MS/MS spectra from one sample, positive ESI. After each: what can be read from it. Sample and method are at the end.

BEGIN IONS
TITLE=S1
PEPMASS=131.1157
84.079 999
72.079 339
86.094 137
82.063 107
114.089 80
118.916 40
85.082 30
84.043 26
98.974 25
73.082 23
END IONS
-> Neutral losses: CH3NO to 86.094. Small ions: 86.094 C5H12N+, 84.079 C5H10N+, 72.079 C4H10N+. Commonly read as 84.079 (lysine or pipecolate immonium), though other structures fit. Elutes at 15 s.

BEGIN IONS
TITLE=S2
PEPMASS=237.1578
107.047 999 C7H7O+ hydroxybenzyl
220.130 288 C13H18NO2+ (loss of NH3)
72.078 126 C4H10N+ from *CCCCN
120.079 110 C8H10N+
149.057 89 C9H9O2+ from *C(=O)CCc1ccc(O)cc1
192.101 55 C11H14NO2+ (loss of C2H7N)
108.047 52
164.070 49 C9H10NO2+ from *NC(=O)CCc1ccc(O)cc1
121.061 43
132.079 42 C9H10N+
192.062 38
91.050 34
147.109 34
147.040 34
END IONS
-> Likely N-(4-aminobutyl)-3-(4-hydroxyphenyl)propanimidic acid, NCCCCNC(=O)CCc1ccc(O)cc1 (C13H20N2O2, [M+H]+). (p = 0.72). Elutes at 37 s.
Structure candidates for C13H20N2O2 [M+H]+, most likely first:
- N-(4-aminobutyl)-3-(4-hydroxyphenyl)propanimidic acid, NCCCCNC(=O)CCc1ccc(O)cc1, p=72%
- none of these, p=28%

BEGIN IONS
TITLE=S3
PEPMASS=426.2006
136.074 999 C8H10NO+
120.078 607 C8H10N+
283.143 210
116.067 157
129.099 134
119.046 81
91.052 61 C7H7+
70.064 59 C4H8N+
110.068 55
211.083 54 C13H11N2O+
186.087 53
143.115 52 C7H15N2O+
102.053 48 C4H8NO2+
86.093 46
END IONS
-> [M+H]+ of C23H27N3O5; probably Phe-Tyr-Pro, NC(Cc1ccccc1)C(=O)NC(Cc1ccc(O)cc1)C(=O)N1CCCC1C(=O)O or a near isomer. Class: Carboxylic acids and derivatives. (p = 0.74). Elutes at 171 s.
Structure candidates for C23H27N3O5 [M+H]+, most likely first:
- Phe-Tyr-Pro, NC(Cc1ccccc1)C(=O)NC(Cc1ccc(O)cc1)C(=O)N1CCCC1C(=O)O, p=74%
- none of these, p=26%

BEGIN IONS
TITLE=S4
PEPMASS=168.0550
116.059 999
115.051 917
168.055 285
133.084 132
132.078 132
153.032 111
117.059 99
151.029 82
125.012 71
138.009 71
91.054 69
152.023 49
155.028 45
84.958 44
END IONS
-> Likely formula C9H10ClN ([M+H]+, ion C9H11ClN+). Elutes at 211 s.

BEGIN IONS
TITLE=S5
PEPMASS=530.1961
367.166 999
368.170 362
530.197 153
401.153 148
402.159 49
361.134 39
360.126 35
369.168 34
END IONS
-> Likely CC(=O)NC(CSC(CC#N)c1cc(C)c(Nc2ccnc(Nc3ccc(C#N)cc3)n2)c(C)c1)C(=O)O (C27H27N7O3S, [M+H]+). (p = 0.79). Elutes at 224 s.
Structure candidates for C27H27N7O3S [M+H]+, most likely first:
- CC(=O)NC(CSC(CC#N)c1cc(C)c(Nc2ccnc(Nc3ccc(C#N)cc3)n2)c(C)c1)C(=O)O, p=79%
- none of these, p=21%

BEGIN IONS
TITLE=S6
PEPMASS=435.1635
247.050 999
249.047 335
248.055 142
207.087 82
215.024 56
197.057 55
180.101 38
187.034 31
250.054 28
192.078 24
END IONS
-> Formula candidates: C23H23N4O5+ (score 0.21, explains 94%). Elutes at 245 s.

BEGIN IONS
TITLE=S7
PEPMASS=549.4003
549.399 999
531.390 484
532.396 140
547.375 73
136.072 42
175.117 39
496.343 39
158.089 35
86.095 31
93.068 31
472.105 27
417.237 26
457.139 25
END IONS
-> Tentative composition C30H53N4O5+. Elutes at 267 s.

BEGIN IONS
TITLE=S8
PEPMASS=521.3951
485.372 999 C30H49N2O3+ (loss of 2 H2O)
521.394 973 C30H53N2O5+ (precursor)
503.381 750 C30H51N2O4+ (loss of H2O)
142.936 448
147.111 394 C6H15N2O2+
486.376 339
504.386 320
129.098 298
399.210 296
130.084 292 C6H12NO2+
339.267 182
239.181 110
321.260 110 C17H37O5+
487.386 108
END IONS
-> Tentatively Lys-CDCA, CC(CCC(=O)NC(CCCCN)C(=O)O)C1CCC2C3C(O)CC4CC(O)CCC4(C)C3CCC12C or a related isomer (C30H52N2O5, [M+H]+). Class: Steroids and steroid derivatives. (p = 0.56). Elutes at 283 s.
Structure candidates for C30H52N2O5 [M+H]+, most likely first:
- Lys-CDCA, CC(CCC(=O)NC(CCCCN)C(=O)O)C1CCC2C3C(O)CC4CC(O)CCC4(C)C3CCC12C, p=12%
- Lys-DCA, CC(CCC(=O)NC(CCCCN)C(=O)O)C1CCC2C3CCC4CC(O)CCC4(C)C3CC(O)C12C, p=7%
- CC(CCC(=O)NCCCCC(N)C(=O)O)C1CCC2C3C(O)CC4CC(O)CCC4(C)C3CCC12C (in silico), p=4%
- none of these, p=77%

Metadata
Source: Homo sapiens
Mass spectrometer: maXis
Preparation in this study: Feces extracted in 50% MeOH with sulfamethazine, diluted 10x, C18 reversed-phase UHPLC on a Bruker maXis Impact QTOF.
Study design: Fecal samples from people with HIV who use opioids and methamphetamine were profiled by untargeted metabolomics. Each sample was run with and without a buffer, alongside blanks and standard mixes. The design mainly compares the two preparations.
Treatment: no buffer
Extract: 50% methanol
Material: feces
Clinical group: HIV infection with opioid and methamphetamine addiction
Method: C18 RP-UHPLC, Bruker maXis Impact
Title: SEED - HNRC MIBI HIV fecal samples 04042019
